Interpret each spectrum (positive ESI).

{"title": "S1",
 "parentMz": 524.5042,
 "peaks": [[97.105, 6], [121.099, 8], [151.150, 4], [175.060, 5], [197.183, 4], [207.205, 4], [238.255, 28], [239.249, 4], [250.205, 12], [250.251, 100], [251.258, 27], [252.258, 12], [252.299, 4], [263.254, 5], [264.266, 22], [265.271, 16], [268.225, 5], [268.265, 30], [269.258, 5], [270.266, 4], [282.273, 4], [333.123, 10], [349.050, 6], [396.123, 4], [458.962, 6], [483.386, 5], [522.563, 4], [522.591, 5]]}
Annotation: Candidate ion formulas, none certain: C33H66NO3+ (29% of fragment height). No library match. Retention 575 s.

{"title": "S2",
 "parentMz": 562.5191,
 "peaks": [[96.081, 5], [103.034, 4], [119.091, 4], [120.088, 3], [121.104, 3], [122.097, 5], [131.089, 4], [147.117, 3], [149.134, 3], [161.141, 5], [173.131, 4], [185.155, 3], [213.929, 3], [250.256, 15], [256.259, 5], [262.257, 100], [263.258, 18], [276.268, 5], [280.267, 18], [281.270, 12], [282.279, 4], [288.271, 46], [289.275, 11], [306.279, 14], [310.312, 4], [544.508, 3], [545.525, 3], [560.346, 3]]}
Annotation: Assigned ions: 306.279 C20H36NO+, 288.271 C20H34N+, 122.097 C8H12N+. Ion formula C36H68NO3+; adduct and structure open. Much of the strong signal is not assigned to this ion. Retention 580 s.

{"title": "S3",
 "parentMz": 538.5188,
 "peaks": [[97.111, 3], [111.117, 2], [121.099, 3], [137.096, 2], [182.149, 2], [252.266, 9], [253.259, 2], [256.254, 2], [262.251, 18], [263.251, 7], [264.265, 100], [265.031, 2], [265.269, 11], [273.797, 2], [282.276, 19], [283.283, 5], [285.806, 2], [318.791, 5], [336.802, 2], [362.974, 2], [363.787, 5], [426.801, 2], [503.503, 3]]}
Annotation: Ion formula C34H68NO3+; adduct and structure open. This scan alone may not settle the call. Much of the strong signal is not assigned to this ion. Retention 593 s.

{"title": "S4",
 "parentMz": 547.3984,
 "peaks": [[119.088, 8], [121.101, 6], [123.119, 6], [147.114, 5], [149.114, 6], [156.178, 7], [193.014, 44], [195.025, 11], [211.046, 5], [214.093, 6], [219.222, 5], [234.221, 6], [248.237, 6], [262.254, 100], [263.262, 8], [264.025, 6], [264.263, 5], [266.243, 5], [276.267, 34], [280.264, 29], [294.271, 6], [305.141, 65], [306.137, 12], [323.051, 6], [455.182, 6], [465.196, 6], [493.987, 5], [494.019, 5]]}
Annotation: Main product ions: 276.267 C19H34N+, 262.254 C18H32N+, 193.014 C9H5O5+. Probably HexCer 22:2;O2, C28H51NO8, as [M+NH4]+. Retention 593 s.

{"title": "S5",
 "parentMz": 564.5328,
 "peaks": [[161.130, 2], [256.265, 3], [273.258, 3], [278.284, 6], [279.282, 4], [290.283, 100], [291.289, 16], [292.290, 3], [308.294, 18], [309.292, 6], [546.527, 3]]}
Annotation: Fragment formulas: 308.294 C20H38NO+, 290.283 C20H36N+, 278.284 C19H36N+. Probably Cer 36:2;O2, C36H69NO3, as [M+H]+. Retention 605 s.

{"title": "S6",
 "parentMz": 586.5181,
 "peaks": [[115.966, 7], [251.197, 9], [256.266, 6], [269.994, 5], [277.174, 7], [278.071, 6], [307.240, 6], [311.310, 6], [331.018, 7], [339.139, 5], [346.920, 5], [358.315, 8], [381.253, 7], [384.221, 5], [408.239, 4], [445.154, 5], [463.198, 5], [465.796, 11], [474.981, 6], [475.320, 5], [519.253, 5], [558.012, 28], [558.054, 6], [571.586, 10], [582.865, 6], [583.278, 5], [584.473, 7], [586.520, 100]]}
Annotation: Ion formula C36H69NNaO3+; adduct and structure open. This ion alone may not settle the call. Retention 605 s.

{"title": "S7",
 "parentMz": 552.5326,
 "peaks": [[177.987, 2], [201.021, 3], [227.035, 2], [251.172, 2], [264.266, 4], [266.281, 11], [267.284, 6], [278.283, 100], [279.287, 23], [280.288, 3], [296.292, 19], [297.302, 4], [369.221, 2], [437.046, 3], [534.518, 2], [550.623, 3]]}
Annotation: Candidate ion formulas, none certain: C35H70NO3+ (34% of fragment height). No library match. Retention 611 s.

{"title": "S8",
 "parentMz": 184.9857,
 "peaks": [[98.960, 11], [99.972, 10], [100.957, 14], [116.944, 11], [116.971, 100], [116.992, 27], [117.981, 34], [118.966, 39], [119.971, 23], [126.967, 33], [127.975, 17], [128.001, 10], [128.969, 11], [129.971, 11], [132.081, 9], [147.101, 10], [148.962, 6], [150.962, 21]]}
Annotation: Reads as inorganic or metal-containing ion. Retention 615 s.

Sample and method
Organism: Oculina patagonica
Instrument: maXis
Sample metadata: material: coral tissue; treatment: coral with the two vibrios in the same membrane; setting: 28 °C; method: C18 reversed phase, ESI positive, maXis Q-TOF
Project: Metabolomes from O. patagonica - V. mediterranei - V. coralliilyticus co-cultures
